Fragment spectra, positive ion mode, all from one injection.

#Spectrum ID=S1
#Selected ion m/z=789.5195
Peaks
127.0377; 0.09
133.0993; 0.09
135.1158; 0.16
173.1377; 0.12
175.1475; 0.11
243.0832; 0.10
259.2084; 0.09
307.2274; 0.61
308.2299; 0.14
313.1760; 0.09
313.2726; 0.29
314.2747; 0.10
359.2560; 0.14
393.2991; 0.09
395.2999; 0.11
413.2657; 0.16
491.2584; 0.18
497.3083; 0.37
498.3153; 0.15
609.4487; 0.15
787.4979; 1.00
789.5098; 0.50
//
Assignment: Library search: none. No confident formula. tR 10.0 min.

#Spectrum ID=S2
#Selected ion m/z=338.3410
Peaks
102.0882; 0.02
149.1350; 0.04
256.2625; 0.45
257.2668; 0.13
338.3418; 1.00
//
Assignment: Ion formula probably C22H44NO+. A better scan would help confirm this. tR 9.7 min.
Ranked candidates for C22H43NO [M+H]+: N-cyclohexylhexadecanamide, CCCCCCCCCCCCCCCC(=O)NC1CCCCC1, p=0.30; not listed, p=0.70
Peaks: 256.2625: C16H34NO+; 338.3418: C22H44NO+ (precursor)

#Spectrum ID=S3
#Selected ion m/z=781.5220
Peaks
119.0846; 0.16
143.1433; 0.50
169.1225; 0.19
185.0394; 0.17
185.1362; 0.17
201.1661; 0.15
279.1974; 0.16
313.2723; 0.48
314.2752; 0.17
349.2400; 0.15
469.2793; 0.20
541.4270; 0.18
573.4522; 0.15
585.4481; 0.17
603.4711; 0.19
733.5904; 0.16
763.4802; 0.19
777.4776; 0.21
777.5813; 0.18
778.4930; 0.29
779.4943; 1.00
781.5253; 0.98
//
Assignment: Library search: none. No confident formula. Low-mass fragments fit 143.1433 C9H19O+. tR 9.2 min.

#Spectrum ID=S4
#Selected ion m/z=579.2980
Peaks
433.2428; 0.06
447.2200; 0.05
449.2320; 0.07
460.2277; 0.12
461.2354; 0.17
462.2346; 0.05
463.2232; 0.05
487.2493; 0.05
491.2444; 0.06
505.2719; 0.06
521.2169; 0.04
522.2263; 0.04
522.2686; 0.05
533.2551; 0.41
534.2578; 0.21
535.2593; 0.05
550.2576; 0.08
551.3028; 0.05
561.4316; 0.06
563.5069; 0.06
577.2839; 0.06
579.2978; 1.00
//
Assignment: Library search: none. No confident formula. Mass differences fit CO to 551.3028, C2H6O to 533.2551. tR 9.2 min.

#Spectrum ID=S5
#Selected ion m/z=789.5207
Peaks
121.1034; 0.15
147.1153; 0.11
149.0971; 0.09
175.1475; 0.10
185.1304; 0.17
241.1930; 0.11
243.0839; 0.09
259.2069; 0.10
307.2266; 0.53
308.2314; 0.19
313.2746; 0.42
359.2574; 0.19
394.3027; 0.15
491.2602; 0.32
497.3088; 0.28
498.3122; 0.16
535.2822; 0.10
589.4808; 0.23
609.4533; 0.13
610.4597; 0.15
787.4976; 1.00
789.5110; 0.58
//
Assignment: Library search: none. No confident formula. Mass differences fit C6H12O6 to 609.4533. Low-mass fragments fit 149.0971 C10H13O+. tR 10.1 min.

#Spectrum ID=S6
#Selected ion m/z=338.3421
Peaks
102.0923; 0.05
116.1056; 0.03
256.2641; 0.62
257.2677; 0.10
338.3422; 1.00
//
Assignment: [M+H]+ of C22H43NO; probably N-cyclohexylhexadecanamide, CCCCCCCCCCCCCCCC(=O)NC1CCCCC1 or a near isomer. tR 9.8 min.
Ranked candidates for C22H43NO [M+H]+: N-cyclohexylhexadecanamide, CCCCCCCCCCCCCCCC(=O)NC1CCCCC1, p=0.74; not listed, p=0.26
Peaks: 102.0923: C5H12NO+; 256.2641: C16H34NO+; 338.3422: C22H44NO+ (precursor)

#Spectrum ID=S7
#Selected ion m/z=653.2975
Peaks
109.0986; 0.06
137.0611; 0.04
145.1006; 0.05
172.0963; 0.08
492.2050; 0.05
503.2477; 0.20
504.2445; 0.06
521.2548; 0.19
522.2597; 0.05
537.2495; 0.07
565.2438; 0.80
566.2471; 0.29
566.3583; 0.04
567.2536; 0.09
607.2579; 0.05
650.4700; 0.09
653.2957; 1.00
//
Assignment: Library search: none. No confident formula. Mass differences fit C5H8O4 to 521.2548. Low-mass fragments fit 145.1006 C11H13+. tR 9.0 min.

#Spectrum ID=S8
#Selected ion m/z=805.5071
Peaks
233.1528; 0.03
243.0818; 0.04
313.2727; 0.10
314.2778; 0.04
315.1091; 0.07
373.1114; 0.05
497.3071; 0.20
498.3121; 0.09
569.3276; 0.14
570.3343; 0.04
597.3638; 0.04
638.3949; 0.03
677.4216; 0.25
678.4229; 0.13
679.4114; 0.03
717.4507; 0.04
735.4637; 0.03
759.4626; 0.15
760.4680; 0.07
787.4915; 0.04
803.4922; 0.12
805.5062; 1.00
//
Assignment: Ion C43H74NaO12+, likely [M+Na]+ of C43H74O12; structure open. tR 9.6 min.
Peaks: 233.1528: C15H21O2+; 243.0818: C18H11O+; 313.2727: C19H37O3+; 315.1091: C14H19O8+; 497.3071: C25H46NaO8+; 569.3276: C28H50NaO10+; 717.4507: C39H66NaO10+; 759.4626: C41H68NaO11+; 787.4915: C43H72NaO11+; 805.5062: C43H74NaO12+ (precursor)

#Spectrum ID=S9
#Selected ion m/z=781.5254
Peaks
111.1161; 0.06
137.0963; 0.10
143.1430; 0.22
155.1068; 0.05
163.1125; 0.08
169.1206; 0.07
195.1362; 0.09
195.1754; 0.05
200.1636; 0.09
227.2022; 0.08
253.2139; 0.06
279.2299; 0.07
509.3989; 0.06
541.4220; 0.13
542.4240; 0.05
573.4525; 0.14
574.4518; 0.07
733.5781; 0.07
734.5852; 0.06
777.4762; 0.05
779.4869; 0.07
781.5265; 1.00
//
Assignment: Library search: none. No confident formula. Low-mass fragments fit 163.1125 C11H15O+, 111.1161 C8H15+. tR 9.0 min.

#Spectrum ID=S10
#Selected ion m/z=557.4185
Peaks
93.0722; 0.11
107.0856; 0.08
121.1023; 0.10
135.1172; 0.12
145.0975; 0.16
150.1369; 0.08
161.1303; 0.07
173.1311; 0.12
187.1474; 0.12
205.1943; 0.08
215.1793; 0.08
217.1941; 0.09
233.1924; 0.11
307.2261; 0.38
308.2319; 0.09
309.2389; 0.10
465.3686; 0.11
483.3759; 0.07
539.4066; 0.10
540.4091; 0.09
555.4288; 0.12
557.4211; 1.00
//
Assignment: Composition C35H57O5+; not identified further. A better scan would help confirm this. tR 9.4 min.

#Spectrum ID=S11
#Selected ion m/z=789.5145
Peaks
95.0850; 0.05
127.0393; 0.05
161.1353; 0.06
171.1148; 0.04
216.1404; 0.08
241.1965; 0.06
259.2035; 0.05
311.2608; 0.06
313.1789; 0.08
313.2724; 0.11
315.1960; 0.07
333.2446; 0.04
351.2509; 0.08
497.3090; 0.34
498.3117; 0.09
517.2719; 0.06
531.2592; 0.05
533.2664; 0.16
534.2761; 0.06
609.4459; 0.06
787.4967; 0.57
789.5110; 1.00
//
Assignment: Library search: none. No confident formula. Low-mass fragments fit 127.0393 C6H7O3+, 95.0850 C7H11+. tR 9.8 min.

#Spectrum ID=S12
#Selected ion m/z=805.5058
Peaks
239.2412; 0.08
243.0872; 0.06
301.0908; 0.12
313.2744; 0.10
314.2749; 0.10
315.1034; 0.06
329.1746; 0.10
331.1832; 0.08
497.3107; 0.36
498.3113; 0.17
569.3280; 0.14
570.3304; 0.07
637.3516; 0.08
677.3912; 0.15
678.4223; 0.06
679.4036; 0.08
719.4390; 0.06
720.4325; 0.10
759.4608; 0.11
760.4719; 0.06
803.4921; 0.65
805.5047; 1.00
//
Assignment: Ion C43H74NaO12+, likely [M+Na]+ of C43H74O12; structure open. A better scan would help confirm this. tR 9.6 min.
Peaks: 243.0872: C11H15O6+; 313.2744: C19H37O3+; 329.1746: C20H25O4+; 637.3516: C32H54NaO11+; 677.3912: C35H58NaO11+; 759.4608: C41H68NaO11+; 805.5047: C43H74NaO12+ (precursor)

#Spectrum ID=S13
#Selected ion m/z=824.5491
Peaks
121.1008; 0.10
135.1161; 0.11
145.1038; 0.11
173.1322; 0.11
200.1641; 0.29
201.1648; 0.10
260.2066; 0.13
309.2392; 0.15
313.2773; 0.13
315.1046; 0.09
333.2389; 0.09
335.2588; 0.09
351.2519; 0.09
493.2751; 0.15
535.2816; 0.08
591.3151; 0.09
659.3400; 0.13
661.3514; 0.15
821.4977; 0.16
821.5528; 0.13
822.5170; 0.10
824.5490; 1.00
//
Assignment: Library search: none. No confident formula. Low-mass fragments fit 173.1322 C13H17+, 135.1161 C10H15+, 121.1008 C9H13+. tR 9.0 min.

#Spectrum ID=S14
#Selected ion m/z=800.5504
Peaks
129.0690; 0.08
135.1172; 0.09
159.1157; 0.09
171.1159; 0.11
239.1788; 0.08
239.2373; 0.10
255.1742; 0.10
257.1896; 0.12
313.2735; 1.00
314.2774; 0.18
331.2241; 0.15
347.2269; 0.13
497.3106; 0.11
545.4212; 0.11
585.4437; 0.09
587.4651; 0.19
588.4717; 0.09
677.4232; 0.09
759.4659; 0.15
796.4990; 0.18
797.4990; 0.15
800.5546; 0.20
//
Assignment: Ion C43H78NO12+, likely [M+NH4]+ of C43H74O12; structure open. Another ion of the same compound would help confirm this. tR 9.6 min.
Peaks: 129.0690: C10H9+; 135.1172: C10H15+; 159.1157: C12H15+; 171.1159: C13H15+; 239.1788: C18H23+; 239.2373: C16H31O+; 255.1742: C18H23O+; 257.1896: C18H25O+; 313.2735: C19H37O3+; 497.3106: C27H45O8+; 545.4212: C34H57O5+; 587.4651: C37H63O5+; 800.5546: C43H78NO12+ (precursor)

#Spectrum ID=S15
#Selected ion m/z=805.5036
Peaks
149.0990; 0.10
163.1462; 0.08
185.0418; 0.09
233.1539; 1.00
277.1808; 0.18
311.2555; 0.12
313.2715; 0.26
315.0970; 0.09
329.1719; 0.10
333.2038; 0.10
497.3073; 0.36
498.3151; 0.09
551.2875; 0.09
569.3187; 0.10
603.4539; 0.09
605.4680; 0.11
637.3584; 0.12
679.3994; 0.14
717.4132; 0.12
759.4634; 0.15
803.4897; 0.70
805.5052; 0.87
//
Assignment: Ion formula probably C43H74NaO12+. A better scan would help confirm this. tR 9.5 min.
Peaks: 185.0418: C6H10NaO5+; 233.1539: C15H21O2+; 277.1808: C17H25O3+; 311.2555: C17H36NaO3+; 313.2715: C19H37O3+; 329.1719: C18H26NaO4+; 551.2875: C29H43O10+; 679.3994: C35H60NaO11+; 717.4132: C38H62NaO11+; 759.4634: C41H68NaO11+; 805.5052: C43H74NaO12+ (precursor)

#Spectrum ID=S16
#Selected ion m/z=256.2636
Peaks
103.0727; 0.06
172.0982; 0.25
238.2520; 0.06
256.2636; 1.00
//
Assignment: Ion C16H34NO+, likely [M+H]+ of C16H33NO; structure open. tR 9.1 min.

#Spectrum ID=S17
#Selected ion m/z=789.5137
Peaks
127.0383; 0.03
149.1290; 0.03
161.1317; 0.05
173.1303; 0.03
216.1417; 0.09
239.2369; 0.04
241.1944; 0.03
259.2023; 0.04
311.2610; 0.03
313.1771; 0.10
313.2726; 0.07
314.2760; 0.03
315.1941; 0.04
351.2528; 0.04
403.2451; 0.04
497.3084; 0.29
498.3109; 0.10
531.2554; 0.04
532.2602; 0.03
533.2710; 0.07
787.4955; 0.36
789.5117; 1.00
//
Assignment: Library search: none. No confident formula. Low-mass fragments fit 161.1317 C12H17+. tR 9.8 min.

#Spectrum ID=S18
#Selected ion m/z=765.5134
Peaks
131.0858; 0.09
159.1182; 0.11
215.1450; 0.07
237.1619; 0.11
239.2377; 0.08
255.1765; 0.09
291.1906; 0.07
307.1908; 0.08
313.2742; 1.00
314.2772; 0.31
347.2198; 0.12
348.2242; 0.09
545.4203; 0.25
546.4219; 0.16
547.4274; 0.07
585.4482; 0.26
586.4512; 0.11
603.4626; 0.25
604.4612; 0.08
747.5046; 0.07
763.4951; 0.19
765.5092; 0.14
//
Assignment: Ion formula probably C43H73O11+. tR 9.6 min.
Peaks: 131.0858: C10H11+; 239.2377: C16H31O+; 307.1908: C18H27O4+; 313.2742: C19H37O3+; 347.2198: C21H31O4+; 545.4203: C34H57O5+; 585.4482: C37H61O5+; 603.4626: C37H63O6+; 747.5046: C43H71O10+; 765.5092: C43H73O11+ (precursor)

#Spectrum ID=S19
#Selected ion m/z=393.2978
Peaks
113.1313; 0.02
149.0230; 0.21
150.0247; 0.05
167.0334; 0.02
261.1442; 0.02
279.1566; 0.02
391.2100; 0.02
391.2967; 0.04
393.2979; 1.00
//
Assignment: Composition C22H42NaO4+; not identified further. Another ion of the same compound would help confirm this. tR 9.9 min.

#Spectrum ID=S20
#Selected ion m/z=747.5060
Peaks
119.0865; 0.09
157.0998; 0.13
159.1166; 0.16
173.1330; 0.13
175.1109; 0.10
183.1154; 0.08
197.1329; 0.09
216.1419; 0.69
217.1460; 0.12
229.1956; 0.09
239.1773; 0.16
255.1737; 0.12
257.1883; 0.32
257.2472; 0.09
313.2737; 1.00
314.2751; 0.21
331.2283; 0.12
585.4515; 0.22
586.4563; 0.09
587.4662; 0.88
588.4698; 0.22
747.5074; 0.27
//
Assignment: Ion formula probably C43H71O10+. Another ion of the same compound would help confirm this. tR 9.7 min.
Peaks: 119.0865: C9H11+; 159.1166: C12H15+; 173.1330: C13H17+; 175.1109: C12H15O+; 197.1329: C15H17+; 229.1956: C17H25+; 255.1737: C18H23O+; 257.1883: C18H25O+; 257.2472: C16H33O2+; 313.2737: C19H37O3+; 331.2283: C21H31O3+; 585.4515: C37H61O5+; 587.4662: C37H63O5+; 747.5074: C43H71O10+ (precursor)

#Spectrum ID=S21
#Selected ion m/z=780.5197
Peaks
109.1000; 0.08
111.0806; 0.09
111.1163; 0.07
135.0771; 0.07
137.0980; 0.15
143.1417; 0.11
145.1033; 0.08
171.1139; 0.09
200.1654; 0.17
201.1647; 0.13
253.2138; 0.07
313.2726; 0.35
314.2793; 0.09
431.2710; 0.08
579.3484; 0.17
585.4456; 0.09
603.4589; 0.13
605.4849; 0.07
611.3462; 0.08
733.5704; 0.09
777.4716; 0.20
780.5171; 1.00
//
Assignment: Ion formula probably C43H75NO9P+. tR 9.2 min.
Peaks: 109.1000: C8H13+; 111.0806: C7H11O+; 111.1163: C8H15+; 200.1654: C11H22NO2+; 201.1647: C15H21+; 313.2726: C19H37O3+; 431.2710: C26H40O3P+; 603.4589: C37H63O6+; 780.5171: C43H75NO9P+ (precursor)

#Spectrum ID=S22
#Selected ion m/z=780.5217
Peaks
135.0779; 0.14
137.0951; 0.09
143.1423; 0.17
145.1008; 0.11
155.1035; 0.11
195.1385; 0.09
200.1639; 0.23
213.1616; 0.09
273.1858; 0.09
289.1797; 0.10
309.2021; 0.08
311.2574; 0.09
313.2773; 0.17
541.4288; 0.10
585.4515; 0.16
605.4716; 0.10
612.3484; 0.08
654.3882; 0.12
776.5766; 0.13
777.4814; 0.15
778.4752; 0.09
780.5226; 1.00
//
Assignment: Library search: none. No confident formula. Low-mass fragments fit 145.1008 C11H13+. tR 9.2 min.

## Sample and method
Species: Cyanobacteria
Acquired on: maXis
Dataset: Cyanobacteria Plate 32 33 34
